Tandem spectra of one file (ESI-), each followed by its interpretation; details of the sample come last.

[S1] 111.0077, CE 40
111.0076 10000 <C5H3O3- precursor>
83.0126 2991 <C4H3O2- loss of CO>
55.0177 1986 <C3H3O- loss of C2O2>
67.0177 1980 <C4H3O- loss of CO2>
79.9561 692
70.0286 412
71.0126 335
68.9970 206 <C3HO2- loss of C2H2O>
68.0130 195
83.0487 151
78.9578 131
84.0159 126
99.0074 91
69.0332 78
96.0243 66
57.0332 62
-> Ion formula probably C5H3O3-. Confidence 0.75. It comes off at 0.3 min.
Structure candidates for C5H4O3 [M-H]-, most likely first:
- 3-hydroxy-2H-pyran-2-one, O=c1occcc1O: 17%
- 3-Hydroxy-4H-pyran-4-one, O=c1ccocc1O: 9%
- 2-oxopenta-3,4-dienoic acid, C=C=CC(=O)C(=O)O: 3%
- not listed: 71%

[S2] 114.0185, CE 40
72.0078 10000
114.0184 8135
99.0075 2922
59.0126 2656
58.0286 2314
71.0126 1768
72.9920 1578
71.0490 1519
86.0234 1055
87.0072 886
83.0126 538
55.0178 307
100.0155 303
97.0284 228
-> Neutral losses: CO to 86.0234, C2H2O to 72.0078, HNCO to 71.0126. No formula scored well. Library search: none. It comes off at 0.3 min.

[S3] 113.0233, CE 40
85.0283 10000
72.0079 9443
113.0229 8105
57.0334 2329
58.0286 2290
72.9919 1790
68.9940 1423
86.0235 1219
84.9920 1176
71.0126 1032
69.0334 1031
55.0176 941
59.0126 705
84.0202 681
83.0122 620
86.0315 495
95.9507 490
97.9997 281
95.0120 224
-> Neutral losses: CO to 85.0283. No formula scored well. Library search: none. The spectrum may be mixed. It comes off at 0.3 min.

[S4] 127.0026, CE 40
127.0024 10000 <C5H3O4- precursor>
99.0075 7031 <C4H3O3- loss of CO>
71.0126 5884 <C3H3O2- loss of C2O2>
86.0235 5381
55.0177 2004 <C3H3O- loss of C2O3>
85.0282 1979
100.0392 1879
112.0152 1807
83.0126 1741 <C4H3O2- loss of CO2>
95.0123 1522
68.9968 1185 <C3HO2- loss of C2H2O2>
83.0488 954
58.0286 850
57.0332 842
82.0286 722
81.0335 609
99.0432 590
67.0175 534
59.0128 504
109.0283 470
111.0070 423
84.0082 401
-> Ion C5H3O4-, likely [M-H]- of C5H4O4; structure open. Confidence 0.81. The spectrum may be mixed. It comes off at 0.3 min.

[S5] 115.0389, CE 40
99.0075 10000 <C4H3O3- loss of CH4>
115.0387 7739 <C5H7O3- precursor>
100.9868 6602
59.0126 5962 <C2H3O2- loss of C3H4O>
72.9919 5039 <C2HO3- loss of C3H6>
71.0489 4431 <C4H7O- loss of CO2>
71.0126 4094 <C3H3O2- loss of C2H4O>
87.0075 2394 <C3H3O3- loss of C2H4>
83.0126 1946 <C4H3O2- loss of CH4O>
74.0235 1300
100.0156 1262
97.0283 943 <C5H5O2- loss of H2O>
58.0287 569
55.0179 563 <C3H3O- loss of C2H4O2>
73.0283 404 <C3H5O2- loss of C2H2O>
107.0913 350
-> Ion formula probably C5H7O3-. Confidence 0.77. It comes off at 0.3 min.

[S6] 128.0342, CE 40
68.9969 10000 <C3HO2- loss of C2H5NO>
86.0235 5566 <C3H4NO2- loss of C2H2O>
128.0340 4319 <C5H6NO3- precursor>
113.9945 3066
96.9918 2168 <C4HO3- loss of CH5N>
100.0392 2129 <C4H6NO2- loss of CO>
72.9920 1709 <C2HO3- loss of C3H5N>
57.0334 1536 <C3H5O- loss of C2HNO2>
71.0124 1499 <C3H3O2- loss of C2H3NO>
58.0286 1254 <C2H4NO- loss of C3H2O2>
99.0073 1117 <C4H3O3- loss of CH3N>
85.0284 950 <C4H5O2- loss of HNCO>
73.0281 913 <C3H5O2- loss of C2HNO>
82.0287 856 <C4H4NO- loss of CH2O2>
87.0075 829 <C3H3O3- loss of C2H3N>
101.0234 799 <C4H5O3- loss of HCN>
111.0074 674 <C5H3O3- loss of NH3>
59.0126 576 <C2H3O2- loss of C3H3NO>
111.0438 566
85.0644 536
83.0487 460
83.0128 388
-> Ion formula probably C5H6NO3-. Confidence 0.77. It comes off at 0.3 min.

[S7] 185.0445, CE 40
111.0075 10000 <C5H3O3- loss of C3H6O2>
170.0211 7231 <C7H6O5-•>
127.0024 5381 <C5H3O4- loss of C3H6O>
185.0456 4045 <C8H9O5- precursor>
153.0186 3225 <C7H5O4- loss of CH4O>
125.0229 2932 <C6H5O3- loss of C2H4O2>
141.0907 2568
83.0125 2566 <C4H3O2- loss of C4H6O3>
68.9969 2240 <C3HO2- loss of C5H8O3>
65.0021 2119 <C4HO- loss of C4H8O4>
110.0001 2076
142.0262 2065 <C6H6O4-•>
154.9976 1976
95.0124 1819 <C5H3O2- loss of C3H6O3>
81.0334 1725 <C5H5O- loss of C3H4O4>
109.0281 1721 <C6H5O2- loss of C2H4O3>
99.0074 1588 <C4H3O3- loss of C4H6O2>
59.0127 1438 <C2H3O2- loss of C6H6O3>
125.9947 1361
69.0334 1259 <C4H5O- loss of C4H4O4>
85.0282 1239 <C4H5O2- loss of C4H4O3>
157.0131 1144 <C6H5O5- loss of C2H4>
-> Ion formula probably C8H9O5-. Confidence 0.77. It comes off at 0.3 min.

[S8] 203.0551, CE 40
129.0182 10000 <C5H5O4- loss of C3H6O2>
71.0126 8350 <C3H3O2- loss of C5H8O4>
111.0076 6523 <C5H3O3- loss of C3H8O3>
95.0129 5767 <C5H3O2- loss of C3H8O4>
188.0317 5605 <C7H8O6-•>
99.0076 5503 <C4H3O3- loss of C4H8O3>
87.0076 5015 <C3H3O3- loss of C5H8O3>
73.0282 4563 <C3H5O2- loss of C5H6O4>
72.9919 4392 <C2HO3- loss of C6H10O3>
171.0290 3953 <C7H7O5- loss of CH4O>
203.0568 3652 <C8H11O6- precursor>
85.0280 2920 <C4H5O2- loss of C4H6O4>
115.0024 2917 <C4H3O4- loss of C4H8O2>
101.0232 2869 <C4H5O3- loss of C4H6O3>
139.0024 2644
143.0334 2639 <C6H7O4- loss of C2H4O2>
68.9968 2617 <C3HO2- loss of C5H10O4>
85.9999 2522
113.0230 2480 <C5H5O3- loss of C3H6O3>
128.0101 2231 <C5H4O4-•>
75.0076 2013 <C2H3O3- loss of C6H8O3>
89.0230 1879 <C3H5O3- loss of C5H6O3>
-> Ion formula probably C8H11O6-. Confidence 0.88. It comes off at 0.3 min.

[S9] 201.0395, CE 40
201.0398 10000 <C8H9O6- precursor>
125.9945 5801
99.0073 4744 <C4H3O3- loss of C4H6O3>
113.0229 4224 <C5H5O3- loss of C3H4O3>
171.0286 4126 <C7H7O5- loss of CH2O>
83.0125 3931 <C4H3O2- loss of C4H6O4>
141.0180 3674 <C6H5O4- loss of C2H4O2>
111.0074 3589 <C5H3O3- loss of C3H6O3>
186.0153 3550 <C7H6O6-•>
71.0126 3416 <C3H3O2- loss of C5H6O4>
125.0231 3303 <C6H5O3- loss of C2H4O3>
68.9969 3113 <C3HO2- loss of C5H8O4>
173.0443 3076 <C7H9O5- loss of CO>
169.0131 2499 <C7H5O5- loss of CH4O>
186.0523 2312
127.0025 2227 <C5H3O4- loss of C3H6O2>
73.0282 2137 <C3H5O2- loss of C5H4O4>
59.0125 2090 <C2H3O2- loss of C6H6O4>
75.0075 1952 <C2H3O3- loss of C6H6O3>
87.0071 1952
153.9911 1736
97.9999 1727 <C4H2O3-•>
-> Ion formula probably C8H9O6-. Confidence 0.80. It comes off at 0.3 min.

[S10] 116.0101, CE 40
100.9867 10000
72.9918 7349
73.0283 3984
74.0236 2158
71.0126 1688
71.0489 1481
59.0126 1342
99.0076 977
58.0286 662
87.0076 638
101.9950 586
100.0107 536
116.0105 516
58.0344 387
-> Ion formula probably C2H2N3O3-. Some main peaks are unassigned, so the spectrum may be mixed. It comes off at 0.3 min.

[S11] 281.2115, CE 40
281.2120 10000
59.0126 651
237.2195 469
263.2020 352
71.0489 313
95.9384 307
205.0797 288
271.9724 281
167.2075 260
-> Ion formula probably C17H29O3-. The spectrum may be mixed. It comes off at 0.3 min.

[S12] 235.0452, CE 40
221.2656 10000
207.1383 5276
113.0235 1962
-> Ion formula probably C8H11O8-. Another ion of the same compound would help confirm this. It comes off at 0.3 min.

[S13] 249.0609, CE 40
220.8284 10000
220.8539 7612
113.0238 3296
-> Ion formula probably C9H13O8-. This scan alone may not settle the call. Some main peaks are unassigned, so the spectrum may be mixed. It comes off at 0.3 min.

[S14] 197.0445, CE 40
139.0024 10000
197.0449 8223 <C9H9O5- precursor>
111.0073 6602 <C5H3O3- loss of C4H6O2>
125.0231 4731 <C6H5O3- loss of C3H4O2>
85.0281 4019 <C4H5O2- loss of C5H4O3>
182.0733 3699
109.0281 3579 <C6H5O2- loss of C3H4O3>
153.0914 3191
98.0230 3179
81.0334 3142 <C5H5O- loss of C4H4O4>
113.0235 2712 <C5H5O3- loss of C4H4O2>
137.0228 2708 <C7H5O3- loss of C2H4O2>
68.0131 2693
169.0137 2634 <C7H5O5- loss of C2H4>
57.0335 2458 <C3H5O- loss of C6H4O4>
95.0124 2426 <C5H3O2- loss of C4H6O3>
65.9185 2354
83.0129 2233 <C4H3O2- loss of C5H6O3>
107.9072 2167
56.9091 2072
69.0335 2023 <C4H5O- loss of C5H4O4>
-> Ion formula probably C9H9O5-. This scan alone may not settle the call. Confidence 0.74. The spectrum may be mixed. It comes off at 0.3 min.

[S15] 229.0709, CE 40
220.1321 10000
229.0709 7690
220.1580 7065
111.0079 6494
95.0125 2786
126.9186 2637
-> Ion formula probably C10H13O6-. This scan alone may not settle the call. Some main peaks are unassigned, so the spectrum may be mixed. It comes off at 0.3 min.

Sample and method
Organism or sample type: Edwardsiella tarda
Mass spectrometer: Agilent 6470A
Preparation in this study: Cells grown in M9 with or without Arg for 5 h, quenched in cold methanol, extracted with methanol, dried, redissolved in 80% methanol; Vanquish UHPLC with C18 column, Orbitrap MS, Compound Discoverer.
Material: Bacterial cells
Treatment: control (no arginine)
Strain: ATCC 15947
Time: 5 h
Medium: M9 minimal medium
Project: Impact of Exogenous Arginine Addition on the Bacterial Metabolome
